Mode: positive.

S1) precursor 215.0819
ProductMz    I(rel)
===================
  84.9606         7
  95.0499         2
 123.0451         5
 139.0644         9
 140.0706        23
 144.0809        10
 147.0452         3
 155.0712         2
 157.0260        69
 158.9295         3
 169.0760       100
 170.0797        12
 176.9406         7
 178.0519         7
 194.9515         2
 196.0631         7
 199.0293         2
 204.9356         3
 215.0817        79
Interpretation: Ion formula C12H11N2O2+; adduct and structure open. A better scan would help confirm this. RT 1.7 min.

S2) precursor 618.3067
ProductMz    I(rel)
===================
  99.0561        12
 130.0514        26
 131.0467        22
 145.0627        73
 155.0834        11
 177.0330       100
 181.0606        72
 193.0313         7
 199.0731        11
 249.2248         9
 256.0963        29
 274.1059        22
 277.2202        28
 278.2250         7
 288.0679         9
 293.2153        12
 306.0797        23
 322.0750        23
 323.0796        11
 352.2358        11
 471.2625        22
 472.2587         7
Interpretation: C28H48N3O10S+; most likely C28H47N3O10S as [M+H]+. No structure assigned. Likely class: Carboxylic acids and derivatives. (p = 0.78). RT 3.8 min.
Candidates for C28H47N3O10S [M+H]+, with the chance of each: 0.19 CCCCCC=CC(C=CCCCCCCCC(=O)O)OOSCC(NC(=O)CCC(N)C(=O)O)C(=O)NCC(=O)O; 0.81 other
Peaks: m/z 99.0561 C4H7N2O+; m/z 145.0627 C8H7N3+•; m/z 181.0606 C8H9N2O3+; m/z 193.0313 C10H9O2S+; m/z 199.0731 C11H9N3O+•; m/z 274.1059 C7H20N3O6S+; m/z 277.2202 C15H33O2S+; m/z 293.2153 C15H33O3S+; m/z 306.0797 C15H16NO4S+; m/z 322.0750 C15H16NO5S+; m/z 352.2358 C19H32N2O4+•; m/z 471.2625 C21H43O9S+; m/z 472.2587 C20H42NO9S+

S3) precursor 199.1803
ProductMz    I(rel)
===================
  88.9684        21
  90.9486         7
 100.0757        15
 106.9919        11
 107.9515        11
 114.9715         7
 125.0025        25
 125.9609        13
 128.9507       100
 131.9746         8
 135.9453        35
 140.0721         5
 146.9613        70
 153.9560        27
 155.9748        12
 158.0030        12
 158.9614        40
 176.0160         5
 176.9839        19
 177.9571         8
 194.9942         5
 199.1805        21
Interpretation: Tentative composition C11H23N2O+. The call may need more than this one scan. Much of the strong signal is not assigned to this ion. RT 1.5 min.

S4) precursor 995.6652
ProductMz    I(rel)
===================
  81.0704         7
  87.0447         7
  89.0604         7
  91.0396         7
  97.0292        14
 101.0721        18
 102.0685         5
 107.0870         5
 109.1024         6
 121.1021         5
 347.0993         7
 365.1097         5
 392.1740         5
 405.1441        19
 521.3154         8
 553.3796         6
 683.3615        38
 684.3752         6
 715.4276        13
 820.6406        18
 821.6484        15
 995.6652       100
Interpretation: Small ions: 91.0396 C3H7O3+, 89.0604 C4H9O2+, 87.0447 C4H7O2+, 81.0704 C6H9+. Commonly read as 89.0604 (polyethylene glycol unit), though other structures fit. Formula: undetermined. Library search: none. RT 6.5 min.

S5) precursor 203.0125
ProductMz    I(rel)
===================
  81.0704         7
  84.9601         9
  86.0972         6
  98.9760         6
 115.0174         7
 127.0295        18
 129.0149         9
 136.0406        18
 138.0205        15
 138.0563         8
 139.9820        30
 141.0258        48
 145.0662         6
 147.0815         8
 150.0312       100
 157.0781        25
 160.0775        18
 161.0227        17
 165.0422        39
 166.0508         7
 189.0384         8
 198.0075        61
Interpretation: Formula: undetermined. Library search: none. RT 2.1 min.

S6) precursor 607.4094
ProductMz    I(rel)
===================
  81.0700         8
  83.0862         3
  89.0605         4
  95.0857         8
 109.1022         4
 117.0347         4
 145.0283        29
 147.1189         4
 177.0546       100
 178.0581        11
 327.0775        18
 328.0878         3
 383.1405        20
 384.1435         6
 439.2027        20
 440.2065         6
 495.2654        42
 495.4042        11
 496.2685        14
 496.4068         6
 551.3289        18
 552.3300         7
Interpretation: Small ions: 95.0857 C7H11+, 81.0700 C6H9+. Formula: undetermined. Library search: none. RT 5.9 min.

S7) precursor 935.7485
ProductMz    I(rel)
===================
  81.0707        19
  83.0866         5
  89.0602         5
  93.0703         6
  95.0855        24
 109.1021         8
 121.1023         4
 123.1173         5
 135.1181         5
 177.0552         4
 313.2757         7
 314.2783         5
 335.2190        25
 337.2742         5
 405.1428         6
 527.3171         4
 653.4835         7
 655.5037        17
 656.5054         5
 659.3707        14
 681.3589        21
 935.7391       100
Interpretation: Small ions: 123.1173 C9H15+, 95.0855 C7H11+, 93.0703 C7H9+, 89.0602 C4H9O2+. Commonly read as 89.0602 (polyethylene glycol unit), though other structures fit. Formula: undetermined. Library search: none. RT 6.6 min.

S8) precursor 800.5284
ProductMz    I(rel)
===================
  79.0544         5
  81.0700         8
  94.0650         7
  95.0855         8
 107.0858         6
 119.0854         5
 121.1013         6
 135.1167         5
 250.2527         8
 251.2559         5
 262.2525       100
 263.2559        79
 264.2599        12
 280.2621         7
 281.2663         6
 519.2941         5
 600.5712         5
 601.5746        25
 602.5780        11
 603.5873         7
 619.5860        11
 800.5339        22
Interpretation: Small ions: 121.1013 C9H13+, 107.0858 C8H11+, 95.0855 C7H11+, 94.0650 C6H8N+, 81.0700 C6H9+. Formula: undetermined. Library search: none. RT 6.4 min.

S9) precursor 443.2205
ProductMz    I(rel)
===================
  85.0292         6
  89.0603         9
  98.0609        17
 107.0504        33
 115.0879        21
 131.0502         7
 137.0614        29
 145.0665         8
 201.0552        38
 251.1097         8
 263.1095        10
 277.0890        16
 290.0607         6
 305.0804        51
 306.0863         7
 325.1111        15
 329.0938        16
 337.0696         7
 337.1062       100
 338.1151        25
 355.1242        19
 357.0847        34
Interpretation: Small ions: 89.0603 C4H9O2+. Formula: undetermined. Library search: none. RT 2.5 min.

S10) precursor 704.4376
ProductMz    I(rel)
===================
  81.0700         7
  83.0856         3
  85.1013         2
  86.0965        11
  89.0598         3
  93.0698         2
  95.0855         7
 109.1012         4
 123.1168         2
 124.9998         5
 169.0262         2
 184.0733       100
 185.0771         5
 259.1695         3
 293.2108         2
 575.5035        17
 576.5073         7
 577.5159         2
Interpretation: Small ions: 95.0855 C7H11+, 86.0965 C5H12N+, 81.0700 C6H9+. Formula: undetermined. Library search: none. RT 5.5 min.

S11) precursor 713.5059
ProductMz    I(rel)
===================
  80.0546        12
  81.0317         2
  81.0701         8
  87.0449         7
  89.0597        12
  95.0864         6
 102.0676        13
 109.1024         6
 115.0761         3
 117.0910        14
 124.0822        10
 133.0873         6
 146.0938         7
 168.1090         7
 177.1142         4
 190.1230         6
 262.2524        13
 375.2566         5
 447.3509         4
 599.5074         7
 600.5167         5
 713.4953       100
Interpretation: Small ions: 117.0910 C6H13O2+, 89.0597 C4H9O2+, 81.0701 C6H9+. Commonly read as 89.0597 (polyethylene glycol unit), though other structures fit. Formula: undetermined. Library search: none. RT 6.7 min.

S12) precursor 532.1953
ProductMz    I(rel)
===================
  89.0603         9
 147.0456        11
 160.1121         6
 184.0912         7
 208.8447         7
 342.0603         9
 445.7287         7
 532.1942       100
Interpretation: Ion formula C28H31NNaO8+; adduct and structure open. This ion alone may not settle the call. RT 3.1 min.

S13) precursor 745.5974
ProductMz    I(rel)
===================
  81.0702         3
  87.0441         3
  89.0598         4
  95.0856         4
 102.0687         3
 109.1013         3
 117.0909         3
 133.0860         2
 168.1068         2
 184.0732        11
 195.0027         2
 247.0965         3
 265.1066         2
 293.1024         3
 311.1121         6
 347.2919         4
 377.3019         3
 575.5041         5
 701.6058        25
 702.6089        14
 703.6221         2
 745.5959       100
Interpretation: Mass differences fit CO2 to 701.6058. Small ions: 133.0860 C6H13O3+, 117.0909 C6H13O2+, 109.1013 C8H13+, 95.0856 C7H11+, 89.0598 C4H9O2+, 87.0441 C4H7O2+, 81.0702 C6H9+. Commonly read as 89.0598 (polyethylene glycol unit), though other structures fit. Formula: undetermined. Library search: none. RT 5.8 min.

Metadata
Sample origin: Zea mays with Bacillus subtilis
Acquired on: Q-Exactive
Preparation in this study: Plant tissue dissected and extracted with methanol; untargeted LC-MS/MS on a Q-Exactive.
Extract: methanol
Treatment: Bacillus subtilis inoculation
Material: corn plant tissue
Dataset: Corn-Bacillus Interaction V
Repository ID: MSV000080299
